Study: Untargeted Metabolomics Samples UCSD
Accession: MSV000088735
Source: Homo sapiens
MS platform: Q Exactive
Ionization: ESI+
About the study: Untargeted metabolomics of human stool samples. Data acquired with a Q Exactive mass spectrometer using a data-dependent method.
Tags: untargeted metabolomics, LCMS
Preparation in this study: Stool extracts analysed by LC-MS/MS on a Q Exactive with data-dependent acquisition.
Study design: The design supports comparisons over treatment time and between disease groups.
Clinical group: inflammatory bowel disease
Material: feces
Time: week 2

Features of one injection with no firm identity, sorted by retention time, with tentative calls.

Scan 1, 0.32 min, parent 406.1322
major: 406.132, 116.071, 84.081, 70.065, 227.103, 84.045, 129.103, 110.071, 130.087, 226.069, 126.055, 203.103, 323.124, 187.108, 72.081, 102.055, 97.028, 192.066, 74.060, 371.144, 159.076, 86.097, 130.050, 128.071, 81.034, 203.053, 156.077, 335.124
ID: Losses from the precursor: C6H12O6 to 226.069, C8H13NO5 to 203.053. Low-mass fragments fit 159.076 C6H11N2O3+, 156.077 C6H10N3O2+, 130.087 C6H12NO2+, 130.050 C5H8NO3+, 129.103 C6H13N2O+, 128.071 C6H10NO2+, 126.055 C6H8NO2+, 116.071 C5H10NO2+, 110.071 C5H8N3+, 102.055 C4H8NO2+, 97.028 C5H5O2+, 86.097 C5H12N+, 84.081 C5H10N+, 84.045 C4H6NO+, 81.034 C5H5O+, 74.060 C3H8NO+, 72.081 C4H10N+, 70.065 C4H8N+.

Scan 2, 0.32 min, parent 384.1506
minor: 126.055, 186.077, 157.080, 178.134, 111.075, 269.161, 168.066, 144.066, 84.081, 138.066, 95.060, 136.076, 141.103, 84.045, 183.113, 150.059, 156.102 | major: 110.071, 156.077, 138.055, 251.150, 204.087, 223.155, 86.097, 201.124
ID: Losses from the precursor: C6H12O6 to 204.087. Low-mass fragments fit 168.066 C8H10NO3+, 156.077 C6H10N3O2+, 138.055 C7H8NO2+, 126.055 C6H8NO2+, 110.071 C5H8N3+, 86.097 C5H12N+.

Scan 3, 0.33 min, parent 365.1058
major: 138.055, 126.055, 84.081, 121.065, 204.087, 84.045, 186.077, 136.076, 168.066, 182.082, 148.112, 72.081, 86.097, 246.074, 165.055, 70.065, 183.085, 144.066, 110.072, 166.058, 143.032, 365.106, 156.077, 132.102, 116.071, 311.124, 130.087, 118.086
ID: Low-mass fragments fit 168.066 C8H10NO3+, 156.077 C6H10N3O2+, 148.112 C10H14N+, 144.066 C6H10NO3+, 138.055 C7H8NO2+, 136.076 C8H10NO+, 132.102 C6H14NO2+, 130.087 C6H12NO2+, 126.055 C6H8NO2+, 121.065 C8H9O+, 118.086 C5H12NO2+, 116.071 C5H10NO2+, 110.072 C5H8N3+, 86.097 C5H12N+, 84.081 C5H10N+, 84.045 C4H6NO+, 72.081 C4H10N+, 70.065 C4H8N+.

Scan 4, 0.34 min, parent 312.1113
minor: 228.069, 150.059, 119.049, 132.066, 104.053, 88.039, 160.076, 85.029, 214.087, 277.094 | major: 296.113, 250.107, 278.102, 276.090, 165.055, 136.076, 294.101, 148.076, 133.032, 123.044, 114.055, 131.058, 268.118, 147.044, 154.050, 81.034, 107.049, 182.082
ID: Best ion formula, uncertain: C11H22NO7S+. This spectrum alone may not be enough to confirm it.
Assigned peaks: 81.034: C5H5O+ | 85.029: C4H5O2+ | 88.039: C3H6NO2+ | 104.053: C4H10NS+ | 107.049: C7H7O+ | 114.055: C5H8NO2+ (C6H14O5S lost) | 119.049: C8H7O+ (C3H15NO6S lost) | 123.044: C7H7O2+ (C4H15NO5S lost) | 132.066: C5H10NO3+ (C6H12O4S lost) | 133.032: C5H9O2S+ (C6H13NO5 lost) | 136.076: C8H10NO+ (C3H12O6S lost) | 147.044: C9H7O2+ (C2H15NO5S lost) | 148.076: C9H10NO+ (C2H12O6S lost) | 150.059: C5H12NO2S+ (C6H10O5 lost) | 154.050: C7H8NO3+ (C4H14O4S lost) | 160.076: C10H10NO+ (CH12O6S lost) | 165.055: C9H9O3+ (C2H13NO4S lost) | 182.082: C9H12NO3+ (C2H10O4S lost) | 228.069: C10H14NO3S+ (CH8O4 lost) | 276.090: C11H18NO5S+ (2 H2O lost) | 294.101: C11H20NO6S+ (H2O lost)

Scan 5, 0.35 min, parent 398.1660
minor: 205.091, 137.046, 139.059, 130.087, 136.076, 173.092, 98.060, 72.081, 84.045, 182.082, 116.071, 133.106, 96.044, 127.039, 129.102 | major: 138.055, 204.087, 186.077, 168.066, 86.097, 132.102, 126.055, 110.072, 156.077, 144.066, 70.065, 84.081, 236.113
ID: Ion C15H28NO11+, likely [M+H]+ of C15H27NO11; structure open. Likely class: Organooxygen compounds.
Assigned peaks: 70.065: C4H8N+ | 72.081: C4H10N+ | 84.045: C4H6NO+ | 84.081: C5H10N+ | 86.097: C5H12N+ | 98.060: C5H8NO+ | 116.071: C5H10NO2+ | 126.055: C6H8NO2+ | 130.087: C6H12NO2+ | 132.102: C6H14NO2+ | 136.076: C8H10NO+ | 138.055: C7H8NO2+ | 144.066: C6H10NO3+ | 168.066: C8H10NO3+ | 182.082: C9H12NO3+ | 186.077: C8H12NO4+ | 204.087: C8H14NO5+ (C7H14O6 lost) | 236.113: C9H18NO6+ (C6H10O5 lost)
Structure candidates for C15H27NO11 [M+H]+, most likely first: 16% COC1OC(CO)C(O)C(OC2OC(CO)C(O)C(O)C2O)C1NC(C)=O | 8% beta-Galp-(1->4)-GlcpNAc-OMe, COC1OC(CO)C(OC2OC(CO)C(O)C(O)C2O)C(O)C1NC(C)=O | 76% none of these

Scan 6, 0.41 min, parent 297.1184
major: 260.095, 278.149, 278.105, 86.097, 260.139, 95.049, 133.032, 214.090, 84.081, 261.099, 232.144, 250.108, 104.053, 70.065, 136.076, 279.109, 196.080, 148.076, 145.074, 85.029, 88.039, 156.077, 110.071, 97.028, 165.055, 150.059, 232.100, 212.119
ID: Low-mass fragments fit 156.077 C6H10N3O2+, 136.076 C8H10NO+, 110.071 C5H8N3+, 97.028 C5H5O2+, 95.049 C6H7O+, 88.039 C3H6NO2+, 86.097 C5H12N+, 85.029 C4H5O2+, 84.081 C5H10N+, 70.065 C4H8N+.

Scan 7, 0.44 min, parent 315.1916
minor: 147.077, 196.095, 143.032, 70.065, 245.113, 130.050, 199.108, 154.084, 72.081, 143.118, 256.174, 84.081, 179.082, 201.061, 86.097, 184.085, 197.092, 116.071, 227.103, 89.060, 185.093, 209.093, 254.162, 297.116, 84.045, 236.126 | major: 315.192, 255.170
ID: Losses from the precursor: C2H4O2 to 255.170. Low-mass fragments fit 147.077 C5H11N2O3+, 143.118 C7H15N2O+, 130.050 C5H8NO3+, 116.071 C5H10NO2+, 89.060 C4H9O2+, 86.097 C5H12N+, 84.081 C5H10N+, 84.045 C4H6NO+, 72.081 C4H10N+, 70.065 C4H8N+. Ranked ion formulas (unconfirmed): C15H27N2O5+, score 0.16.

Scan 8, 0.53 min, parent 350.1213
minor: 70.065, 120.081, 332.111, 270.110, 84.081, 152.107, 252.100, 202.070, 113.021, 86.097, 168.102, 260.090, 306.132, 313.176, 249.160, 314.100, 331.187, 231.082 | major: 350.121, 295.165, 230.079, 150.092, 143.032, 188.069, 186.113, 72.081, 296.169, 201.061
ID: The ion is C15H21NNaO7+.
Assigned peaks: 70.065: C4H8N+ | 72.081: C4H10N+ | 84.081: C5H10N+ | 86.097: C5H12N+ | 113.021: C3H6NaO3+ | 120.081: C8H10N+ | 143.032: C4H8NaO4+ | 150.092: C9H12NO+ | 152.107: C9H14NO+ (C6H7NaO6 lost) | 168.102: C9H14NO2+ (C6H7NaO5 lost) | 186.113: C9H16NO3+ (C6H5NaO4 lost) | 188.069: C9H11NNaO2+ (C6H10O5 lost) | 202.070: C6H13NNaO5+ (C9H8O2 lost) | 230.079: C11H13NNaO3+ (C4H8O4 lost) | 260.090: C12H15NNaO4+ (C3H6O3 lost) | 270.110: C14H17NNaO3+ (CH4O4 lost) | 306.132: C14H21NNaO5+ (CO2 lost) | 332.111: C15H19NNaO6+ (H2O lost) | 350.121: C15H21NNaO7+ (precursor)

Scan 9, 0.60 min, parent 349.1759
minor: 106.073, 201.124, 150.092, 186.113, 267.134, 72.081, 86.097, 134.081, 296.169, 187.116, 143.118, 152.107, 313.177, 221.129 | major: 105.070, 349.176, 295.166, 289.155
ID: Best ion formula, uncertain: C18H25N2O5+. This spectrum alone may not be enough to confirm it.
Assigned peaks: 72.081: C4H10N+ | 86.097: C5H12N+ | 105.070: C8H9+ | 150.092: C9H12NO+ (C9H13NO4 lost) | 186.113: C9H16NO3+ (C9H9NO2 lost) | 201.124: C9H17N2O3+ (C9H8O2 lost) | 267.134: C13H19N2O4+ (C5H6O lost) | 289.155: C16H21N2O3+ (C2H4O2 lost) | 295.166: C15H23N2O4+ (C3H2O lost) | 349.176: C18H25N2O5+ (precursor)

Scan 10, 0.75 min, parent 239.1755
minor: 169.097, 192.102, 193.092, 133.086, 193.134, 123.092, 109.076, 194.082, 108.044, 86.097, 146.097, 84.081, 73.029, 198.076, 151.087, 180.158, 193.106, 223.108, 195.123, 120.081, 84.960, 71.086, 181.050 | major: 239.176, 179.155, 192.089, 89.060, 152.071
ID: Best ion formula, uncertain: C13H23N2O2+.
Assigned peaks: 71.086: C5H11+ (C8H12N2O2 lost) | 73.029: C3H5O2+ (C10H18N2 lost) | 84.081: C5H10N+ (C8H13NO2 lost) | 86.097: C5H12N+ (C8H11NO2 lost) | 108.044: C6H6NO+ (C7H17NO lost) | 109.076: C6H9N2+ (C7H14O2 lost) | 120.081: C8H10N+ (C5H13NO2 lost) | 123.092: C7H11N2+ (C6H12O2 lost) | 146.097: C10H12N+ (C3H11NO2 lost) | 151.087: C8H11N2O+ (C5H12O lost) | 152.071: C8H10NO2+ (C5H13N lost) | 169.097: C8H13N2O2+ (C5H10 lost) | 179.155: C11H19N2+ (C2H4O2 lost) | 193.134: C11H17N2O+ (C2H6O lost) | 239.176: C13H23N2O2+ (precursor)

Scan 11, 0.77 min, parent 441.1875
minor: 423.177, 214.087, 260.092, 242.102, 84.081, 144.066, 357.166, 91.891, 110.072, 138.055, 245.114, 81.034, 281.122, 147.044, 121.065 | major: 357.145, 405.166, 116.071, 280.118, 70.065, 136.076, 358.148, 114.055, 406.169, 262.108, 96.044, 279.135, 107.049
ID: Ion C20H29N2O9+, likely [M+H]+ of C20H28N2O9; structure open.
Assigned peaks: 70.065: C4H8N+ | 81.034: C5H5O+ | 84.081: C5H10N+ | 96.044: C5H6NO+ | 107.049: C7H7O+ | 114.055: C5H8NO2+ | 116.071: C5H10NO2+ | 121.065: C8H9O+ | 136.076: C8H10NO+ | 138.055: C7H8NO2+ | 144.066: C6H10NO3+ | 147.044: C9H7O2+ | 214.087: C13H12NO2+ | 242.102: C11H16NO5+ (C9H13NO4 lost) | 245.114: C10H17N2O5+ (C10H12O4 lost) | 260.092: C14H14NO4+ (C6H15NO5 lost) | 262.108: C14H16NO4+ (C6H13NO5 lost) | 279.135: C14H19N2O4+ (C6H10O5 lost) | 280.118: C14H18NO5+ (C6H11NO4 lost) | 357.145: C19H21N2O5+ (CH8O4 lost) | 357.166: C16H25N2O7+ (C4H4O2 lost) | 405.166: C20H25N2O7+ (2 H2O lost) | 423.177: C20H27N2O8+ (H2O lost)
Structure candidates for C20H28N2O9 [M+H]+, most likely first: 9% O=C(CNC(Cc1ccc(O)cc1)C(=O)N1CCCC1C(=O)O)C(O)C(O)C(O)CO (in silico) | 5% O=C(O)C1CCCN1C(=O)C(Cc1ccc(O)cc1)NCC1(O)OC(CO)C(O)C1O (in silico) | 86% none of these

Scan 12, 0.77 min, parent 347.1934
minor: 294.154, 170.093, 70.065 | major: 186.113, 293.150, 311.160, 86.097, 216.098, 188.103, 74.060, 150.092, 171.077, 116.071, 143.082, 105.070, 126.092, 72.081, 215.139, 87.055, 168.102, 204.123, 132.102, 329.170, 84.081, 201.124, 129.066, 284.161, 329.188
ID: Ion C14H27N4O6+, likely [M+H]+ of C14H26N4O6; structure open. A better scan would help confirm this.
Assigned peaks: 70.065: C4H8N+ | 72.081: C4H10N+ | 74.060: C3H8NO+ | 84.081: C5H10N+ | 86.097: C5H12N+ | 87.055: C3H7N2O+ | 105.070: C8H9+ | 116.071: C5H10NO2+ | 126.092: C7H12NO+ | 129.066: C5H9N2O2+ | 132.102: C6H14NO2+ | 143.082: C6H11N2O2+ | 150.092: C9H12NO+ (C5H15N3O5 lost) | 168.102: C9H14NO2+ (C5H13N3O4 lost) | 170.093: C7H12N3O2+ (C7H15NO4 lost) | 171.077: C7H11N2O3+ (C7H16N2O3 lost) | 186.113: C9H16NO3+ (C5H11N3O3 lost) | 188.103: C7H14N3O3+ (C7H13NO3 lost) | 201.124: C9H17N2O3+ (C5H10N2O3 lost) | 204.123: C9H18NO4+ (C5H9N3O2 lost) | 215.139: C10H19N2O3+ (C4H8N2O3 lost) | 216.098: C8H14N3O4+ (C6H13NO2 lost) | 284.161: C13H22N3O4+ (CH5NO2 lost)
Structure candidates for C14H26N4O6 [M+H]+, most likely first: 7% CC(C)CC(NC(=O)C(C)NC(=O)CNC(=O)C(N)CO)C(=O)O (in silico) | 4% CCC(C)C(NC(=O)C(C)NC(=O)CNC(=O)C(N)CO)C(=O)O (in silico) | 89% none of these

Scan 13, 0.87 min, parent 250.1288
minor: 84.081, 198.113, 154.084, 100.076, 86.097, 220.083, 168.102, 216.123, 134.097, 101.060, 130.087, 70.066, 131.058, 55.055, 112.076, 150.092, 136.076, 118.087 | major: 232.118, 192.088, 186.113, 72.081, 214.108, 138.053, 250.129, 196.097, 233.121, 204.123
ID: Ion C10H20NO6+, likely [M+H]+ of C10H19NO6; structure open.
Assigned peaks: 55.055: C4H7+ (C6H13NO6 lost) | 70.066: C4H8N+ (C6H12O6 lost) | 72.081: C4H10N+ (C6H10O6 lost) | 84.081: C5H10N+ (C5H10O6 lost) | 86.097: C5H12N+ (C5H8O6 lost) | 100.076: C5H10NO+ (C5H10O5 lost) | 101.060: C5H9O2+ (C5H11NO4 lost) | 112.076: C6H10NO+ (C4H10O5 lost) | 130.087: C6H12NO2+ (C4H8O4 lost) | 134.097: C9H12N+ (CH8O6 lost) | 168.102: C9H14NO2+ (CH6O4 lost) | 186.113: C9H16NO3+ (CH2O2 + H2O lost) | 196.097: C10H14NO3+ (3 H2O lost) | 204.123: C9H18NO4+ (CH2O2 lost) | 214.108: C10H16NO4+ (2 H2O lost) | 232.118: C10H18NO5+ (H2O lost) | 250.129: C10H20NO6+ (precursor)
Structure candidates for C10H19NO6 [M+H]+, most likely first: 12% CC(C)C(NCC1(O)OCC(O)C1O)C(=O)O (in silico) | 8% CC(C)C(NCC(=O)C(O)C(O)CO)C(=O)O | 80% none of these

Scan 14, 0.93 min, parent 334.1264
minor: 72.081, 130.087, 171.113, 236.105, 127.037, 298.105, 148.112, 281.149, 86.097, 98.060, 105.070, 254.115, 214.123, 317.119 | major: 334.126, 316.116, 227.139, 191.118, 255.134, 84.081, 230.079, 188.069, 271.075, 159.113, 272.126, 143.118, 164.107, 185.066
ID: Best ion formula, uncertain: C15H21NNaO6+.
Assigned peaks: 72.081: C4H10N+ | 84.081: C5H10N+ | 86.097: C5H12N+ | 98.060: C5H8NO+ | 105.070: C8H9+ | 127.037: C4H8NaO3+ | 130.087: C6H12NO2+ | 148.112: C10H14N+ (C5H7NaO6 lost) | 164.107: C10H14NO+ (C5H7NaO5 lost) | 188.069: C9H11NNaO2+ (C6H10O4 lost) | 214.123: C14H16NO+ (CH5NaO5 lost) | 230.079: C11H13NNaO3+ (C4H8O3 lost) | 254.115: C14H17NNaO2+ (CH4O4 lost) | 272.126: C14H19NNaO3+ (CH2O3 lost) | 316.116: C15H19NNaO5+ (H2O lost) | 334.126: C15H21NNaO6+ (precursor)

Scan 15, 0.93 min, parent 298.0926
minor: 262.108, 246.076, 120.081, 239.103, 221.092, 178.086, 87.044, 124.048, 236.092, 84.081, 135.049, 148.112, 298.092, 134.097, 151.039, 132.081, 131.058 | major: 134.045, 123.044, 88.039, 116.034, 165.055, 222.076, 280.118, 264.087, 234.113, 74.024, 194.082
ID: [M+H]+ of C13H15NO7, probably 2-[3-(3,4-dihydroxyphenyl)propanoylamino]butanedioic acid, O=C(O)CC(NC(=O)CCc1ccc(O)c(O)c1)C(=O)O. Likely class: Carboxylic acids and derivatives.
Assigned peaks: 74.024: C2H4NO2+ | 87.044: C4H7O2+ | 88.039: C3H6NO2+ | 116.034: C4H6NO3+ (C9H10O4 lost) | 120.081: C8H10N+ (C5H6O7 lost) | 123.044: C7H7O2+ (C6H9NO5 lost) | 134.045: C4H8NO4+ (C9H8O3 lost) | 165.055: C9H9O3+ (C4H7NO4 lost) | 178.086: C10H12NO2+ (C3H4O5 lost) | 194.082: C10H12NO3+ (C3H4O4 lost) | 222.076: C11H12NO4+ (C2H4O3 lost) | 236.092: C12H14NO4+ (CH2O3 lost) | 298.092: C13H16NO7+ (precursor)
Structure candidates for C13H15NO7 [M+H]+, most likely first: 72% 2-[3-(3,4-dihydroxyphenyl)propanoylamino]butanedioic acid, O=C(O)CC(NC(=O)CCc1ccc(O)c(O)c1)C(=O)O | 5% 2-[3-(2,3-dihydroxyphenyl)propanoylamino]butanedioic acid, O=C(O)CC(NC(=O)CCc1cccc(O)c1O)C(=O)O | 23% none of these

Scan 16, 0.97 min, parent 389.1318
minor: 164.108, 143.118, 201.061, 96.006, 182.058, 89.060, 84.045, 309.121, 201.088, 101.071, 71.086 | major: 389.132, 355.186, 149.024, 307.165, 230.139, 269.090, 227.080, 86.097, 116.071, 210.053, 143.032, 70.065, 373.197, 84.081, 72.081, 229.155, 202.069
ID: Ion C17H22N2NaO7+, likely [M+Na]+ of C17H22N2O7; structure open. Another ion of the same compound would help confirm this.
Assigned peaks: 70.065: C4H8N+ | 71.086: C5H11+ | 72.081: C4H10N+ | 84.045: C4H6NO+ | 84.081: C5H10N+ | 86.097: C5H12N+ | 89.060: C4H9O2+ | 96.006: C2H3NNaO2+ | 101.071: C4H9N2O+ | 116.071: C5H10NO2+ | 143.032: C4H8NaO4+ | 143.118: C7H15N2O+ | 149.024: C8H5O3+ | 164.108: C10H14NO+ | 182.058: C10H9NNaO+ | 201.088: C8H13N2O4+ (C9H9NaO3 lost) | 202.069: C6H13NNaO5+ (C11H9NO2 lost) | 210.053: C11H9NNaO2+ (C6H13NO5 lost) | 227.080: C11H12N2NaO2+ (C6H10O5 lost) | 230.139: C11H20NO4+ (C6H2NNaO3 lost) | 269.090: C13H14N2NaO3+ (C4H8O4 lost) | 309.121: C16H18N2NaO3+ (CH4O4 lost) | 389.132: C17H22N2NaO7+ (precursor)

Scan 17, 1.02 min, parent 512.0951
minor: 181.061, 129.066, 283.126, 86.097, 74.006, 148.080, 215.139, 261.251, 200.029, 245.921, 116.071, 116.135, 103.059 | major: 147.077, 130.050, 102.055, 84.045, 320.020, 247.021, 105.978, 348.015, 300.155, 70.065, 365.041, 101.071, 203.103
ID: Ranked ion formulas (unconfirmed): C15H24N5O11P2+, score 0.60; C24H22N3O6S2+, score 0.17. The first would be C15H23N5O11P2 as [M+H]+. Under C15H24N5O11P2+: peaks explained: 348.015 C10H12N3O7P2+, 320.020 C9H12N3O6P2+, 300.155 C13H22N3O5+, 283.126 C8H19N4O7+, 245.921 C2H2NO9P2+, 215.139 C10H19N2O3+, 203.103 C8H15N2O4+, 181.061 C8H9N2O3+, 147.077 C5H11N2O3+, 130.050 C5H8NO3+, 129.066 C5H9N2O2+, 116.071 C5H10NO2+, 105.978 CNO5+, 102.055 C4H8NO2+, 101.071 C4H9N2O+, 86.097 C5H12N+, 84.045 C4H6NO+, 70.065 C4H8N+.

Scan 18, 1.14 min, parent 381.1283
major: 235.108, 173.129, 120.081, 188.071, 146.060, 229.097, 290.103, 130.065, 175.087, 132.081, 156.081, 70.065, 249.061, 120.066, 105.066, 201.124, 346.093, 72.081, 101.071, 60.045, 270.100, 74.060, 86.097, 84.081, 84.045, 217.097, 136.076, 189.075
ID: Low-mass fragments fit 173.129 C8H17N2O2+, 156.081 C11H10N+, 136.076 C8H10NO+, 132.081 C9H10N+, 130.065 C9H8N+, 120.081 C8H10N+, 120.066 C4H10NO3+, 105.066 C3H9N2O2+, 101.071 C4H9N2O+, 86.097 C5H12N+, 84.081 C5H10N+, 84.045 C4H6NO+, 74.060 C3H8NO+, 72.081 C4H10N+, 70.065 C4H8N+, 60.045 C2H6NO+. Ranked ion formulas (unconfirmed): C18H22FN2O4S+, score 0.38; C17H21N2O8+, score 0.24.

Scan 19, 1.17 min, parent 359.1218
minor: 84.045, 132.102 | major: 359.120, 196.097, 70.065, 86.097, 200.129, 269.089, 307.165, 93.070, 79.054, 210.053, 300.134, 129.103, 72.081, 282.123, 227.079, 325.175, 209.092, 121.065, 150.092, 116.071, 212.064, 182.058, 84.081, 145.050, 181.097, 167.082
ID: Ion C16H20N2NaO6+, likely [M+Na]+ of C16H20N2O6; structure open. Another ion of the same compound would help confirm this.
Assigned peaks: 70.065: C4H8N+ | 72.081: C4H10N+ | 79.054: C6H7+ | 84.045: C4H6NO+ | 84.081: C5H10N+ | 86.097: C5H12N+ | 93.070: C7H9+ | 116.071: C5H10NO2+ | 121.065: C8H9O+ | 129.103: C6H13N2O+ | 132.102: C6H14NO2+ | 145.050: C6H9O4+ | 150.092: C9H12NO+ | 167.082: C8H11N2O2+ (C8H9NaO4 lost) | 181.097: C9H13N2O2+ (C7H7NaO4 lost) | 182.058: C10H9NNaO+ (C6H11NO5 lost) | 196.097: C10H14NO3+ (C6H6NNaO3 lost) | 200.129: C10H18NO3+ (C6H2NNaO3 lost) | 209.092: C10H13N2O3+ (C6H7NaO3 lost) | 210.053: C11H9NNaO2+ (C5H11NO4 lost) | 227.079: C11H12N2NaO2+ (C5H8O4 lost) | 269.089: C13H14N2NaO3+ (C3H6O3 lost) | 359.120: C16H20N2NaO6+ (precursor)
